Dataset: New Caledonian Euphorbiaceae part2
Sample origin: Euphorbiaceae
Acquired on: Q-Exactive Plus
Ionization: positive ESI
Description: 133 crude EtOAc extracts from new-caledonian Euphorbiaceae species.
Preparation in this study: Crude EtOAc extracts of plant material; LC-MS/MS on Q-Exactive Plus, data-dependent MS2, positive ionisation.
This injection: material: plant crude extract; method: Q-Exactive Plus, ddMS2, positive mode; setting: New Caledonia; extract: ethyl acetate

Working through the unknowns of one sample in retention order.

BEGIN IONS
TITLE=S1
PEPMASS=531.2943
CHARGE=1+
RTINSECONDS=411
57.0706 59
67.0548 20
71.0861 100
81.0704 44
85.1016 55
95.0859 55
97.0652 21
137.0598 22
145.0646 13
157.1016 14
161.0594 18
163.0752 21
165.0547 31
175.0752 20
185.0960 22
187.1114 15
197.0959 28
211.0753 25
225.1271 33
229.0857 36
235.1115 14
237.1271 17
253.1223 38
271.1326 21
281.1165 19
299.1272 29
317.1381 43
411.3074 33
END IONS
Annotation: Low-mass fragments fit 157.1016 C12H13+, 97.0652 C6H9O+, 95.0859 C7H11+, 85.1016 C6H13+, 81.0704 C6H9+, 71.0861 C5H11+, 67.0548 C5H7+.

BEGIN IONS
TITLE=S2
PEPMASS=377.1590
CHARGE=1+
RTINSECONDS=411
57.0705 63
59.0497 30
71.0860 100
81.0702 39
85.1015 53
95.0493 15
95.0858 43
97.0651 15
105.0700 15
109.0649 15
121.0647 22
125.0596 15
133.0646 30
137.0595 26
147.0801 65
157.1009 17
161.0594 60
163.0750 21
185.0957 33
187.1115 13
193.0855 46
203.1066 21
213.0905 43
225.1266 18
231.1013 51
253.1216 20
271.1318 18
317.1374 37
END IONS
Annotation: Low-mass fragments fit 125.0596 C7H9O2+, 121.0647 C8H9O+, 95.0858 C7H11+, 85.1015 C6H13+, 81.0702 C6H9+, 71.0860 C5H11+, 59.0497 C3H7O+, 57.0705 C4H9+.

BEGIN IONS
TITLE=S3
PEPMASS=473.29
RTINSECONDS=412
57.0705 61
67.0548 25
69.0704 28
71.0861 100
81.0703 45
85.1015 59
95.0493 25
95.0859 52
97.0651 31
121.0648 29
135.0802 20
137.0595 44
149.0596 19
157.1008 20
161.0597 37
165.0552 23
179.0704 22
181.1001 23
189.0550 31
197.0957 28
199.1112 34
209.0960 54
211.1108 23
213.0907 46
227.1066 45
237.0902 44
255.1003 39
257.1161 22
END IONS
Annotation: Low-mass fragments fit 121.0648 C8H9O+, 97.0651 C6H9O+, 95.0859 C7H11+, 95.0493 C6H7O+, 85.1015 C6H13+, 81.0703 C6H9+, 71.0861 C5H11+, 69.0704 C5H9+.

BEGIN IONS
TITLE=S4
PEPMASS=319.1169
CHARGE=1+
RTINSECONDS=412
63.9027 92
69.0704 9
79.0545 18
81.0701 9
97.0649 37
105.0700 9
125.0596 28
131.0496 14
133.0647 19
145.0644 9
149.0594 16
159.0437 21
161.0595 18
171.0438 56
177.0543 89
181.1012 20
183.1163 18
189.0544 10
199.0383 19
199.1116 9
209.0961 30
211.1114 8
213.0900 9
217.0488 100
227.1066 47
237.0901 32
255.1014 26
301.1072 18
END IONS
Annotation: Low-mass fragments fit 133.0647 C9H9O+, 125.0596 C7H9O2+, 105.0700 C8H9+, 97.0649 C6H9O+, 81.0701 C6H9+, 79.0545 C6H7+, 69.0704 C5H9+.

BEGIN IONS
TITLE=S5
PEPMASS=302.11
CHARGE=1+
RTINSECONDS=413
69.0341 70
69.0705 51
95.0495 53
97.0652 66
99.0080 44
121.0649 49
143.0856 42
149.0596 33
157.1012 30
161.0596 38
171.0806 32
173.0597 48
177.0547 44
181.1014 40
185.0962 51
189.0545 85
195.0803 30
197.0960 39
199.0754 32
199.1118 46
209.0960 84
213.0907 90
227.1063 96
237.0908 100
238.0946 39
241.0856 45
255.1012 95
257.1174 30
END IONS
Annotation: Ion formula probably C17H17O5+. What was isolated is the M+1 isotope of that ion.

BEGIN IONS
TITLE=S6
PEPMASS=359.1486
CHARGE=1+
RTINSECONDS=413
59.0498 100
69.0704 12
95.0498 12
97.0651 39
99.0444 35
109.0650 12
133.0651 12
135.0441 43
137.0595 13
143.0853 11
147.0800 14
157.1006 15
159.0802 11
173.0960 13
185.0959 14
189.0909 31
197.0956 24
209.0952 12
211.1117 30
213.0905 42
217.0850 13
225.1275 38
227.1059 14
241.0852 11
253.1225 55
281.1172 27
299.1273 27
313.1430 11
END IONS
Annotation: Low-mass fragments fit 173.0960 C12H13O+, 109.0650 C7H9O+, 99.0444 C5H7O2+, 97.0651 C6H9O+, 95.0498 C6H7O+, 69.0704 C5H9+.

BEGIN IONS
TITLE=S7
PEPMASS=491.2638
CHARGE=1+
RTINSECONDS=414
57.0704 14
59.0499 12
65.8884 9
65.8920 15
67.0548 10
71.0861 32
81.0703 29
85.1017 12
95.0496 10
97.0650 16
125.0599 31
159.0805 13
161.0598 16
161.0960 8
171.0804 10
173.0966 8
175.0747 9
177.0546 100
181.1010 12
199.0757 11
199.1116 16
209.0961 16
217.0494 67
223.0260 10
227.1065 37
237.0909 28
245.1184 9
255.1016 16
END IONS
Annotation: Low-mass fragments fit 171.0804 C12H11O+, 159.0805 C11H11O+, 125.0599 C7H9O2+, 97.0650 C6H9O+, 85.1017 C6H13+, 81.0703 C6H9+, 71.0861 C5H11+, 57.0704 C4H9+.

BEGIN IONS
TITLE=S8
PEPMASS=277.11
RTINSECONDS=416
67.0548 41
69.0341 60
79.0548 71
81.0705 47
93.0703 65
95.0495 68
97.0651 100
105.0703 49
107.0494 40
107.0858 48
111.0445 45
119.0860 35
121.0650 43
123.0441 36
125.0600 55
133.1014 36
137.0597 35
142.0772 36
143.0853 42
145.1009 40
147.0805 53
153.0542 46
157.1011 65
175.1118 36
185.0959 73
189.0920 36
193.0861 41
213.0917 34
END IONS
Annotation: Low-mass fragments fit 157.1011 C12H13+, 147.0805 C10H11O+, 125.0600 C7H9O2+, 97.0651 C6H9O+, 95.0495 C6H7O+, 93.0703 C7H9+, 79.0548 C6H7+, 69.0341 C4H5O+.

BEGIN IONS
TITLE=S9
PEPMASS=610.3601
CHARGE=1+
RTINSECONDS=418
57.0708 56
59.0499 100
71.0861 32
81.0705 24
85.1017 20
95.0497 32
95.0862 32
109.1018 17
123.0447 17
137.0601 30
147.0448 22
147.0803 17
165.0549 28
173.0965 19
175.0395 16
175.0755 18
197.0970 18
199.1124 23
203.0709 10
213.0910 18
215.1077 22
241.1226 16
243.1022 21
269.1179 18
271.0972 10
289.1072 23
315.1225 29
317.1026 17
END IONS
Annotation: Low-mass fragments fit 137.0601 C8H9O2+, 123.0447 C7H7O2+, 109.1018 C8H13+, 95.0862 C7H11+, 95.0497 C6H7O+, 85.1017 C6H13+, 81.0705 C6H9+, 71.0861 C5H11+.

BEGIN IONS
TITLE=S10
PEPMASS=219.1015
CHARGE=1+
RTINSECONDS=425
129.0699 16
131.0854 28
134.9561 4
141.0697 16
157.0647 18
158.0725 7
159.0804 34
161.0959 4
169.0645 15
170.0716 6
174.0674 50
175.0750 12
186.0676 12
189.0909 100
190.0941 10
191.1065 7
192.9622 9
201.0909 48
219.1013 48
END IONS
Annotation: Low-mass fragments fit 159.0804 C11H11O+, 131.0854 C10H11+, 129.0699 C10H9+.

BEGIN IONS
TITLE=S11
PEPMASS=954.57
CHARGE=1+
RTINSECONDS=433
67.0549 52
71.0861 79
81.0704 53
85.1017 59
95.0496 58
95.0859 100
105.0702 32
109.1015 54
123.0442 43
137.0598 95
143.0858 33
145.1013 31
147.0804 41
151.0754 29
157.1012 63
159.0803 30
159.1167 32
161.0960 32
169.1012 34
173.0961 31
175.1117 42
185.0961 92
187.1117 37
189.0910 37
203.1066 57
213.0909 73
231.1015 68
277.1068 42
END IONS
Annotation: Low-mass fragments fit 157.1012 C12H13+, 123.0442 C7H7O2+, 109.1015 C8H13+, 95.0859 C7H11+, 95.0496 C6H7O+, 85.1017 C6H13+, 81.0704 C6H9+, 71.0861 C5H11+.

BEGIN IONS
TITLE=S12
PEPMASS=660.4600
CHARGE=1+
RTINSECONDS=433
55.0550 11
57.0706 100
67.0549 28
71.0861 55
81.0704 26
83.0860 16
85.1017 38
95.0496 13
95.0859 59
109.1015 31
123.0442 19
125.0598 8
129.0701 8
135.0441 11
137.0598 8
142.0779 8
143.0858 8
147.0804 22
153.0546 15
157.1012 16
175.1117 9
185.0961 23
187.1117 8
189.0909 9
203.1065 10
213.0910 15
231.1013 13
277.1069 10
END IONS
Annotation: Low-mass fragments fit 157.1012 C12H13+, 147.0804 C10H11O+, 123.0442 C7H7O2+, 109.1015 C8H13+, 95.0859 C7H11+, 85.1017 C6H13+, 81.0704 C6H9+, 71.0861 C5H11+.

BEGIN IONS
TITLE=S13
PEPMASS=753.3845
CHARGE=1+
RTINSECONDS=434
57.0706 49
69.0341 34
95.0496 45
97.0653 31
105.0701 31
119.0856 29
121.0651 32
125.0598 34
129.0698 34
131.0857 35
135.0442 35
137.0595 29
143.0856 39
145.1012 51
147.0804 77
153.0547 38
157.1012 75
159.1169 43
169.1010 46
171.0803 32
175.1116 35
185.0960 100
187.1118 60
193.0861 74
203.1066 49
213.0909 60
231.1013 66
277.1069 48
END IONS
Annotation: Low-mass fragments fit 159.1169 C12H15+, 157.1012 C12H13+, 153.0547 C8H9O3+, 147.0804 C10H11O+, 145.1012 C11H13+, 143.0856 C11H11+, 131.0857 C10H11+, 95.0496 C6H7O+.

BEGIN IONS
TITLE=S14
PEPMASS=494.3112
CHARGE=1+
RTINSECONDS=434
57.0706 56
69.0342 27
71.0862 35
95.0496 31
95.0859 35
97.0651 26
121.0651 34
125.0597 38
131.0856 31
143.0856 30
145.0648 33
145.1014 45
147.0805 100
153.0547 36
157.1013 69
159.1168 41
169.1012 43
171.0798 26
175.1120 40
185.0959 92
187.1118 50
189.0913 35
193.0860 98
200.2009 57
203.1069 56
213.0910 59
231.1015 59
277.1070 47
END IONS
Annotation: Low-mass fragments fit 169.1012 C13H13+, 159.1168 C12H15+, 157.1013 C12H13+, 153.0547 C8H9O3+, 147.0805 C10H11O+, 145.1014 C11H13+, 125.0597 C7H9O2+, 71.0862 C5H11+.

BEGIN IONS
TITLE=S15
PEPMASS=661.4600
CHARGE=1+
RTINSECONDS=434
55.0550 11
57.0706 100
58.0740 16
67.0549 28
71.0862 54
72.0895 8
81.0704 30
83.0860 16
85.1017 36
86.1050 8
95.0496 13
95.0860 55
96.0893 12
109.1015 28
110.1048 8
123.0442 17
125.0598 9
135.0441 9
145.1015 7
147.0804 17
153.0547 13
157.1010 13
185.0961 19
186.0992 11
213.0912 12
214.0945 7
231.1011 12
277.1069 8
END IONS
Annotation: Low-mass fragments fit 147.0804 C10H11O+, 123.0442 C7H7O2+, 109.1015 C8H13+, 95.0860 C7H11+, 85.1017 C6H13+, 83.0860 C6H11+, 81.0704 C6H9+, 71.0862 C5H11+.

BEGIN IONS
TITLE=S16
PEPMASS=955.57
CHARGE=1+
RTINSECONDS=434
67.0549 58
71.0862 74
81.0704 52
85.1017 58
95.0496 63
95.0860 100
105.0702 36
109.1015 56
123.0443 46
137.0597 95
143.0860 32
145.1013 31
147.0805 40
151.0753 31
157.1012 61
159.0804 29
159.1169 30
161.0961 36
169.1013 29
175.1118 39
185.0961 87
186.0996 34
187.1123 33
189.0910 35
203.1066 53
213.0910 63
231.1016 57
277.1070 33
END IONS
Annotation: Low-mass fragments fit 157.1012 C12H13+, 123.0443 C7H7O2+, 109.1015 C8H13+, 95.0860 C7H11+, 95.0496 C6H7O+, 85.1017 C6H13+, 81.0704 C6H9+, 71.0862 C5H11+.

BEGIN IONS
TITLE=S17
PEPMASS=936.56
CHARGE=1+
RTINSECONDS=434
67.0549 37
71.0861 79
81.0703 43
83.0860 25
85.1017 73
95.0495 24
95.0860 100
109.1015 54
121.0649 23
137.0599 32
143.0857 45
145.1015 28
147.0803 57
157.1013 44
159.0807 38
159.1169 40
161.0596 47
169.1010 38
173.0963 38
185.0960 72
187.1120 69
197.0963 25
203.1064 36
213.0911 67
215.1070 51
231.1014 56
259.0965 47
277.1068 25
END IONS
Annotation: Low-mass fragments fit 159.1169 C12H15+, 157.1013 C12H13+, 143.0857 C11H11+, 109.1015 C8H13+, 95.0860 C7H11+, 85.1017 C6H13+, 81.0703 C6H9+, 71.0861 C5H11+.

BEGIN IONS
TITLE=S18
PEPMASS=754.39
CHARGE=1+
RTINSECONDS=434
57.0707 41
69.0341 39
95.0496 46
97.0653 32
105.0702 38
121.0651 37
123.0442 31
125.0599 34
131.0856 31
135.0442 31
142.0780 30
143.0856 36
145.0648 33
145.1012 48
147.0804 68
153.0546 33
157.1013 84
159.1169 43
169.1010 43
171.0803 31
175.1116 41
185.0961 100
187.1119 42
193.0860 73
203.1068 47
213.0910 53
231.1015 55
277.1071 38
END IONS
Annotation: Low-mass fragments fit 159.1169 C12H15+, 157.1013 C12H13+, 147.0804 C10H11O+, 145.1012 C11H13+, 143.0856 C11H11+, 121.0651 C8H9O+, 105.0702 C8H9+, 95.0496 C6H7O+.

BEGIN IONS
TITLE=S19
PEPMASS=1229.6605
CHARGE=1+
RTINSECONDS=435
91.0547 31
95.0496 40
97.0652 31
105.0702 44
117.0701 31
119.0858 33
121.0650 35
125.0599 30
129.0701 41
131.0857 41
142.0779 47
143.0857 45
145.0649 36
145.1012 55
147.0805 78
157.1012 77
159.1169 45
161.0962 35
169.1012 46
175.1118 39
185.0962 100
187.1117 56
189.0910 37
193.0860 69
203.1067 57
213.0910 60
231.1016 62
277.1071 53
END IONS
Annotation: Low-mass fragments fit 169.1012 C13H13+, 159.1169 C12H15+, 157.1012 C12H13+, 147.0805 C10H11O+, 145.1012 C11H13+, 143.0857 C11H11+, 131.0857 C10H11+, 105.0702 C8H9+.
